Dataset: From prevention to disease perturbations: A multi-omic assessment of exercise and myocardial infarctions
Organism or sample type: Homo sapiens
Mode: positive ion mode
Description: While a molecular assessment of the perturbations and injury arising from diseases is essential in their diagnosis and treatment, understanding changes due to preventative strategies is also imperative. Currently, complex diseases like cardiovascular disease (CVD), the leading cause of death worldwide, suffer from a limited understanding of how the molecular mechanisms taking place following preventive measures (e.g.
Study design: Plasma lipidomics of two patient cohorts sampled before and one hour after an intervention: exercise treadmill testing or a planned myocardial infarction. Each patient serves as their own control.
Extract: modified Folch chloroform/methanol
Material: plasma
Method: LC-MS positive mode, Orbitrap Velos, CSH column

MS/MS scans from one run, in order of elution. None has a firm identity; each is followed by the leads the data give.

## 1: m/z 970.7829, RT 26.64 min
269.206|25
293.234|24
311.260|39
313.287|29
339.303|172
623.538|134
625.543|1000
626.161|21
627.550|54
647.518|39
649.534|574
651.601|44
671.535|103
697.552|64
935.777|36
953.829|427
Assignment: Ion formula probably C63H104NO6+. This scan alone may not settle the call.
Peaks: 697.552: C48H73O3+; 649.534: C47H69O+; 627.550: C45H71O+; 623.538: C42H71O3+; 339.303: C25H39+

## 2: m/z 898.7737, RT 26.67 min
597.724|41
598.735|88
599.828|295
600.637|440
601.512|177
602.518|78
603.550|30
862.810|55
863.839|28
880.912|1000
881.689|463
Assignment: Ion formula probably C57H102NO6+. What was isolated is the M+2 isotope of that ion.

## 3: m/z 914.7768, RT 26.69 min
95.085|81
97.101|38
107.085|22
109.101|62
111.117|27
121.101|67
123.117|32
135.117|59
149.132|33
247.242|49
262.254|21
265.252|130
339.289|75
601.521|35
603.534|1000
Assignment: Ion formula probably C57H104NO7+.
Peaks: 603.534: C39H71O4+; 339.289: C21H39O3+; 265.252: C18H33O+; 247.242: C18H31+; 135.117: C10H15+; 121.101: C9H13+; 109.101: C8H13+; 95.085: C7H11+

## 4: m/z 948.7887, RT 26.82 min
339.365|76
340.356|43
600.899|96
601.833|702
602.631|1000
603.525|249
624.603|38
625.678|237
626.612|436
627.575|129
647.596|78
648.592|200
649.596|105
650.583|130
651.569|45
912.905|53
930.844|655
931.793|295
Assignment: Ion formula probably C61H104NO6+. What was isolated is the M+2 isotope of that ion.

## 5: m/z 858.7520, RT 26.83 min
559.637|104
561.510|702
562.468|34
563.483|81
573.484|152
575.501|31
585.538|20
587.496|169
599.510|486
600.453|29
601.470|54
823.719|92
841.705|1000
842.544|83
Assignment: Ion formula probably C54H100NO6+.

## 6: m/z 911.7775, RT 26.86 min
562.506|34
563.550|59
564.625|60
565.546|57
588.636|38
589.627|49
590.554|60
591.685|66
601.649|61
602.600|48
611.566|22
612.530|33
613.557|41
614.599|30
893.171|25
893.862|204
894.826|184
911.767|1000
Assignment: Composition C57H103N2O6+; not identified further. This ion alone may not settle the call.

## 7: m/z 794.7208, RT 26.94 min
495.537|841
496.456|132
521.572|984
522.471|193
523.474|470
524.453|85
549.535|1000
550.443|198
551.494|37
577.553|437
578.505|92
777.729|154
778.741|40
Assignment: Ion formula probably C49H96NO6+.

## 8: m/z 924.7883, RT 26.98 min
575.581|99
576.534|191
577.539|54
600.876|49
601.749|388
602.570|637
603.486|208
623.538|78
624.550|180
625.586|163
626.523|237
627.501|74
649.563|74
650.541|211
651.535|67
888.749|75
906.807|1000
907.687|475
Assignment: Ion formula probably C59H104NO6+. What was isolated is the M+2 isotope of that ion.
